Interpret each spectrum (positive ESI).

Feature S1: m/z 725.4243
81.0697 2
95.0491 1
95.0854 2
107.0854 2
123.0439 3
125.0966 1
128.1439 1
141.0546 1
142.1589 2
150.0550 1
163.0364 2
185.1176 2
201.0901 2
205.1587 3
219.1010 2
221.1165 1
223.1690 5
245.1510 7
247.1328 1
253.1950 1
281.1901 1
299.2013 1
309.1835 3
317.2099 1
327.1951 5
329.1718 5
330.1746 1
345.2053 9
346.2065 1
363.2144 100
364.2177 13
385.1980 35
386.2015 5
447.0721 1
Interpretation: Composition C42H61O10+; not identified further. It comes off at 285 s.

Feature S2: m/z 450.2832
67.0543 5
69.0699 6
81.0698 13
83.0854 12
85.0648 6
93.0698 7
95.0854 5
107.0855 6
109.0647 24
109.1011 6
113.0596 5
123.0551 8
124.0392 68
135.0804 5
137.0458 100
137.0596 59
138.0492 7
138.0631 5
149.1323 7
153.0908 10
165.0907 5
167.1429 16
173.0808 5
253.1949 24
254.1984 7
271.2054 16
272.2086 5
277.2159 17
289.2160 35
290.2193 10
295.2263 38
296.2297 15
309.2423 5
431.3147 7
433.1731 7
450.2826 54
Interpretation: By mass alone: 167.1429 C11H19O+, 149.1323 C11H17+, 137.0458 C5H5N4O+, 135.0804 C9H11O+, 124.0392 C6H6NO2+, 123.0551 C6H7N2O+, 109.1011 C8H13+, 109.0647 C7H9O+, 107.0855 C8H11+, 95.0854 C7H11+, 93.0698 C7H9+, 85.0648 C5H9O+, 83.0854 C6H11+, 81.0698 C6H9+, 69.0699 C5H9+. It comes off at 290 s.

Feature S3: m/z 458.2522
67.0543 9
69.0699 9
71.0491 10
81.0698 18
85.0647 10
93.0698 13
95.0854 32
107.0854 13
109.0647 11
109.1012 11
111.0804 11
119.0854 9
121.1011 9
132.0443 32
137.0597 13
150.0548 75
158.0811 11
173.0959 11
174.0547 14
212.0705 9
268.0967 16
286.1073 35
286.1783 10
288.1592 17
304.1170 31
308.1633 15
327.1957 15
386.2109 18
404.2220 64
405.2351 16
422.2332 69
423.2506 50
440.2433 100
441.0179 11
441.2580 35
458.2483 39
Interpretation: Best ion formula, uncertain: C26H36NO6+. It comes off at 295 s.
Peaks:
- 67.0543 = C5H7+
- 69.0699 = C5H9+
- 71.0491 = C4H7O+
- 81.0698 = C6H9+
- 85.0647 = C5H9O+
- 93.0698 = C7H9+
- 95.0854 = C7H11+
- 107.0854 = C8H11+
- 109.0647 = C7H9O+
- 109.1012 = C8H13+
- 111.0804 = C7H11O+
- 119.0854 = C9H11+
- 132.0443 = C8H6NO+
- 137.0597 = C8H9O2+
- 150.0548 = C8H8NO2+
- 158.0811 = C7H12NO3+
- 173.0959 = C12H13O+
- 174.0547 = C10H8NO2+
- 212.0705 = C13H10NO2+
- 268.0967 = C16H14NO3+
- 286.1073 = C16H16NO4+
- 288.1592 = C17H22NO3+
- 304.1170 = C16H18NO5+
- 308.1633 = C20H22NO2+
- 327.1957 = C21H27O3+
- 386.2109 = C26H28NO2+ (H8O4 lost)
- 404.2220 = C26H30NO3+ (3 H2O lost)
- 422.2332 = C26H32NO4+ (2 H2O lost)
- 440.2433 = C26H34NO5+ (H2O lost)
- 458.2483 = precursor

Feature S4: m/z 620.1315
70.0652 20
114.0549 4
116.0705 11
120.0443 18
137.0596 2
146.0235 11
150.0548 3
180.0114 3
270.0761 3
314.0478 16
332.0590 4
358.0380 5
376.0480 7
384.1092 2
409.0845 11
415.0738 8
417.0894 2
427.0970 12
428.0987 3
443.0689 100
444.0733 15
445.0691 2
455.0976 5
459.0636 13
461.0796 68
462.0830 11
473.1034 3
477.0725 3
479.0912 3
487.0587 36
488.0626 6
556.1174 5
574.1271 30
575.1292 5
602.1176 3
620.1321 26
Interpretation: Mass differences fit CH2O2 to 574.1271. By mass alone: 116.0705 C5H10NO2+, 70.0652 C4H8N+. It comes off at 299 s.

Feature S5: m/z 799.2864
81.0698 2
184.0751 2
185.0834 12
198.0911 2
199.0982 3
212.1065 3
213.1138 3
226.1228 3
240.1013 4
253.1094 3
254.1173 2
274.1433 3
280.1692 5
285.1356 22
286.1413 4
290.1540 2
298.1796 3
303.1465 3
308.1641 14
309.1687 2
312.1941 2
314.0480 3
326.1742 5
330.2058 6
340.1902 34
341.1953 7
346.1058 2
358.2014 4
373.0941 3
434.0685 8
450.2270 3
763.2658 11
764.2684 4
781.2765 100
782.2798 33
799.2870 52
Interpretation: Mass differences fit H2O to 781.2765, 2 H2O to 763.2658. It comes off at 311 s.

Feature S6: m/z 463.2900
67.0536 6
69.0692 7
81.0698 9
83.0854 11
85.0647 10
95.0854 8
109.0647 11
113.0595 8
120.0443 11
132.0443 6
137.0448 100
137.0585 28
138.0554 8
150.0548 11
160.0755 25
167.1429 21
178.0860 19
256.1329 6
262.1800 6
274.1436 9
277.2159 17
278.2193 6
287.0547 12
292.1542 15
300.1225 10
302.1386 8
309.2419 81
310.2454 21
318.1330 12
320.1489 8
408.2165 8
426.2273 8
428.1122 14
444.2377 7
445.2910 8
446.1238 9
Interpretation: By mass alone: 167.1429 C11H19O+, 138.0554 C7H8NO2+, 113.0595 C6H9O2+, 109.0647 C7H9O+, 95.0854 C7H11+, 85.0647 C5H9O+, 83.0854 C6H11+, 81.0698 C6H9+, 67.0536 C5H7+. It comes off at 318 s.

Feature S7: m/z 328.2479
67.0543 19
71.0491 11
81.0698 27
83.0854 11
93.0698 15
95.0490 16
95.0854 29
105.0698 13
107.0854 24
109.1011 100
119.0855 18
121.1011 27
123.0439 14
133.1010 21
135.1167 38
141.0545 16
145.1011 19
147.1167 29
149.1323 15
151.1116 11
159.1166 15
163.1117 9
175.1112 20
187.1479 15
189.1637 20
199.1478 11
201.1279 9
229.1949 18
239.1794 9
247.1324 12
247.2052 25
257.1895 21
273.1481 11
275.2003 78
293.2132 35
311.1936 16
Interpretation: Likely formula C18H30O4 ([M+NH4]+, ion C18H34NO4+). A better scan would help confirm this. It comes off at 321 s.
Peaks:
- 67.0543 = C5H7+
- 71.0491 = C4H7O+
- 81.0698 = C6H9+
- 83.0854 = C6H11+
- 93.0698 = C7H9+
- 95.0490 = C6H7O+
- 95.0854 = C7H11+
- 105.0698 = C8H9+
- 107.0854 = C8H11+
- 109.1011 = C8H13+
- 119.0855 = C9H11+
- 123.0439 = C7H7O2+
- 133.1010 = C10H13+
- 135.1167 = C10H15+
- 141.0545 = C7H9O3+
- 145.1011 = C11H13+
- 147.1167 = C11H15+
- 149.1323 = C11H17+
- 151.1116 = C10H15O+
- 159.1166 = C12H15+
- 163.1117 = C11H15O+
- 175.1112 = C12H15O+
- 199.1478 = C15H19+
- 229.1949 = C17H25+ (CH9NO4 lost)
- 239.1794 = C18H23+ (H11NO4 lost)
- 247.2052 = C17H27O+ (CH7NO3 lost)
- 257.1895 = C18H25O+ (H9NO3 lost)
- 275.2003 = C18H27O2+ (2 H2O + NH3 lost)

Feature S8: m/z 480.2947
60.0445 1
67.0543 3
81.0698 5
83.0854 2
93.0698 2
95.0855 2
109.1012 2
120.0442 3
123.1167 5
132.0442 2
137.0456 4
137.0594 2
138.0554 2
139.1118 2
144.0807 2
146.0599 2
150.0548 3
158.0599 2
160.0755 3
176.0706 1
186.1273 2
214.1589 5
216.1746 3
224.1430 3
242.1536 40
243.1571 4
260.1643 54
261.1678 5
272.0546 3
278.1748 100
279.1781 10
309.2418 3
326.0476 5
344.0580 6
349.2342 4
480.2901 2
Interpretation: Best ion formula, uncertain: C26H42NO7+. It comes off at 322 s.
Peaks:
- 81.0698 = C6H9+
- 123.1167 = C9H15+
- 214.1589 = C15H20N+
- 242.1536 = C16H20NO+
- 260.1643 = C16H22NO2+
- 278.1748 = C16H24NO3+
- 480.2901 = precursor

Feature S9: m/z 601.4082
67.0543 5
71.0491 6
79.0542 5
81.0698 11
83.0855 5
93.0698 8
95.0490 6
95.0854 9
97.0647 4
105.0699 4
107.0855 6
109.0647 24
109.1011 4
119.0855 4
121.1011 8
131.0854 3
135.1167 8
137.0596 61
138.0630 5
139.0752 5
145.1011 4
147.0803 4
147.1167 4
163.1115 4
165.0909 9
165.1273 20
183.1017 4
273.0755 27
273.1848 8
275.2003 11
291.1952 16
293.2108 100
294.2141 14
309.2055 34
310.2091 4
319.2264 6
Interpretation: Best ion formula, uncertain: C36H57O7+. It comes off at 328 s.
Peaks:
- 67.0543 = C5H7+
- 71.0491 = C4H7O+
- 79.0542 = C6H7+
- 81.0698 = C6H9+
- 83.0855 = C6H11+
- 93.0698 = C7H9+
- 95.0490 = C6H7O+
- 95.0854 = C7H11+
- 105.0699 = C8H9+
- 107.0855 = C8H11+
- 109.0647 = C7H9O+
- 119.0855 = C9H11+
- 135.1167 = C10H15+
- 137.0596 = C8H9O2+
- 139.0752 = C8H11O2+
- 145.1011 = C11H13+
- 147.0803 = C10H11O+
- 147.1167 = C11H15+
- 165.0909 = C10H13O2+
- 165.1273 = C11H17O+
- 183.1017 = C10H15O3+
- 273.0755 = C15H13O5+
- 273.1848 = C18H25O2+
- 275.2003 = C18H27O2+
- 291.1952 = C18H27O3+
- 293.2108 = C18H29O3+
- 309.2055 = C18H29O4+
- 319.2264 = C20H31O3+

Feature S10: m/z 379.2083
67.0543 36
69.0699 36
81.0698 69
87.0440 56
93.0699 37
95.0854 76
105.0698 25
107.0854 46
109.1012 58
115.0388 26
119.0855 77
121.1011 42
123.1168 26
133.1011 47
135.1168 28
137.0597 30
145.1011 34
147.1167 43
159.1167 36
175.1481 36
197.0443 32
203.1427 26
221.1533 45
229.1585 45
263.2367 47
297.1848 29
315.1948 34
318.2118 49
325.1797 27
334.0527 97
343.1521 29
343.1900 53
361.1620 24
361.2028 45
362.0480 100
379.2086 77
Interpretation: Composition C19H32NaO6+; not identified further. This ion alone may not settle the call. It comes off at 329 s.
Peaks:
- 67.0543 = C5H7+
- 69.0699 = C5H9+
- 81.0698 = C6H9+
- 87.0440 = C4H7O2+
- 93.0699 = C7H9+
- 95.0854 = C7H11+
- 105.0698 = C8H9+
- 107.0854 = C8H11+
- 109.1012 = C8H13+
- 115.0388 = C5H7O3+
- 119.0855 = C9H11+
- 123.1168 = C9H15+
- 133.1011 = C10H13+
- 135.1168 = C10H15+
- 137.0597 = C8H9O2+
- 145.1011 = C11H13+
- 147.1167 = C11H15+
- 159.1167 = C12H15+
- 175.1481 = C13H19+
- 197.0443 = C9H9O5+
- 203.1427 = C14H19O+
- 221.1533 = C14H21O2+
- 229.1585 = C16H21O+
- 379.2086 = precursor

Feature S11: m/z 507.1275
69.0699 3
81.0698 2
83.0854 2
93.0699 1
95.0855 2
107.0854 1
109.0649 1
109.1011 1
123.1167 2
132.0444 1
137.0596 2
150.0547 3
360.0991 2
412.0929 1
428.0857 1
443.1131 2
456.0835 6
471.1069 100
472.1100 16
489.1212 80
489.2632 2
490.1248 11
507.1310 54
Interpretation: Likely formula C27H22O10 ([M+H]+, ion C27H23O10+). It comes off at 334 s.

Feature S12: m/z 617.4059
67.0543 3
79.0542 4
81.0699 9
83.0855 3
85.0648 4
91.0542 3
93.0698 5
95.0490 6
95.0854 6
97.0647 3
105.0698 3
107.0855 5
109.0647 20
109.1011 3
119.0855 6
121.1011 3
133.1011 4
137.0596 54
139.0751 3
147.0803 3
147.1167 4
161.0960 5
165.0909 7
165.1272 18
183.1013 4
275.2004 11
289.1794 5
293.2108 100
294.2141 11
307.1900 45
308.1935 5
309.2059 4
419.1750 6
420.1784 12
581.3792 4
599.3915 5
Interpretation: Candidate ion formulas, none certain: C36H57O8+ (score 0.57, explains 89%); C37H53N4O4+ (score 0.15, explains 86%). The first would be C36H56O8 as [M+H]+. Assuming C36H57O8+: fragment formulas: 599.3915 C36H55O7+, 307.1900 C18H27O4+, 293.2108 C18H29O3+, 289.1794 C18H25O3+, 275.2004 C18H27O2+, 165.1272 C11H17O+, 165.0909 C10H13O2+, 161.0960 C11H13O+, 137.0596 C8H9O2+, 119.0855 C9H11+, 109.0647 C7H9O+, 107.0855 C8H11+, 95.0854 C7H11+, 95.0490 C6H7O+, 93.0698 C7H9+, 81.0699 C6H9+, 79.0542 C6H7+. It comes off at 335 s.

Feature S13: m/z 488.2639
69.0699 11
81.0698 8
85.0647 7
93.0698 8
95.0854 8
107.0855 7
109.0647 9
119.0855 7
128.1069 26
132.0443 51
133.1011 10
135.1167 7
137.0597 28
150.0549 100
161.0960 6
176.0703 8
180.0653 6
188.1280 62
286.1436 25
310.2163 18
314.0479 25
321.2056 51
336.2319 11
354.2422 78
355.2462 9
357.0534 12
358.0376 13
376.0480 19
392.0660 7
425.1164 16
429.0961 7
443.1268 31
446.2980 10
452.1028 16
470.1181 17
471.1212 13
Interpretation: Best ion formula, uncertain: C27H38NO7+. It comes off at 338 s.
Peaks:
- 69.0699 = C5H9+
- 81.0698 = C6H9+
- 85.0647 = C5H9O+
- 93.0698 = C7H9+
- 95.0854 = C7H11+
- 107.0855 = C8H11+
- 109.0647 = C7H9O+
- 119.0855 = C9H11+
- 128.1069 = C7H14NO+
- 132.0443 = C8H6NO+
- 133.1011 = C10H13+
- 135.1167 = C10H15+
- 137.0597 = C8H9O2+
- 150.0549 = C8H8NO2+
- 161.0960 = C11H13O+
- 176.0703 = C10H10NO2+
- 180.0653 = C9H10NO3+
- 188.1280 = C9H18NO3+
- 286.1436 = C17H20NO3+
- 310.2163 = C21H28NO+
- 321.2056 = C19H29O4+
- 336.2319 = C23H30NO+
- 354.2422 = C23H32NO2+

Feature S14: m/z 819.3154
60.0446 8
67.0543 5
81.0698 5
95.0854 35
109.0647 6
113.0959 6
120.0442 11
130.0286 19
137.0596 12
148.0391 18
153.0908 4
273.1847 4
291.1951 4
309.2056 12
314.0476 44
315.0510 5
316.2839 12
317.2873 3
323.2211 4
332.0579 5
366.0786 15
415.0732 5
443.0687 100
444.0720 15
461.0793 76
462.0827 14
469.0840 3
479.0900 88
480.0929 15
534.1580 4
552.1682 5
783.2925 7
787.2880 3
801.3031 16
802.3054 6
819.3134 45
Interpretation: Mass differences fit H2O to 801.3031. By mass alone: 113.0959 C7H13O+, 109.0647 C7H9O+, 95.0854 C7H11+, 81.0698 C6H9+, 67.0543 C5H7+, 60.0446 C2H6NO+. It comes off at 341 s.

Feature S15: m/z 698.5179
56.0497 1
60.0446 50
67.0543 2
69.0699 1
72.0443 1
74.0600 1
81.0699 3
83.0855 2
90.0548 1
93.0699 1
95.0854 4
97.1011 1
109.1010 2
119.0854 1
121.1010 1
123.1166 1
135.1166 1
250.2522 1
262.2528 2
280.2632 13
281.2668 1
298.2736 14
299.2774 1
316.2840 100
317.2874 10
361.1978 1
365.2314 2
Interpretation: Candidate ion formulas, none certain: C39H72NO9+ (score 0.53, explains 91%). The first would be C39H71NO9 as [M+H]+. Assuming C39H72NO9+: main product ions: 316.2840 C18H38NO3+, 298.2736 C18H36NO2+, 280.2632 C18H34NO+, 60.0446 C2H6NO+. It comes off at 342 s.

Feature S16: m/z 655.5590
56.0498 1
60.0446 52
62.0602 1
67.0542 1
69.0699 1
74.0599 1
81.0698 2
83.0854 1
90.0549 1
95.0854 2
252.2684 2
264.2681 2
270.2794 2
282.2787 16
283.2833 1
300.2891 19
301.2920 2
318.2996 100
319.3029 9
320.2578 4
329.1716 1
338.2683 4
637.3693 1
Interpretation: Best ion formula, uncertain: C38H75N2O6+. It comes off at 354 s.
Peaks:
- 60.0446 = C2H6NO+
- 282.2787 = C18H36NO+
- 300.2891 = C18H38NO2+
- 318.2996 = C18H40NO3+

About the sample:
Organism: Alternaria
Mass spectrometer: Q Exactive
Preparation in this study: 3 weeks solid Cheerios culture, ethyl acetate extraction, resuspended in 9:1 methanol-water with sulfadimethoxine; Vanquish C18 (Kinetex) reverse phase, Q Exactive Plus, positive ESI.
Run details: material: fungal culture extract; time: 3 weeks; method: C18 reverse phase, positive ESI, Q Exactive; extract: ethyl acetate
Project: Chemical and Genetic Fungal Diversity
Tags: LCMS, ALTERNARIA
Repository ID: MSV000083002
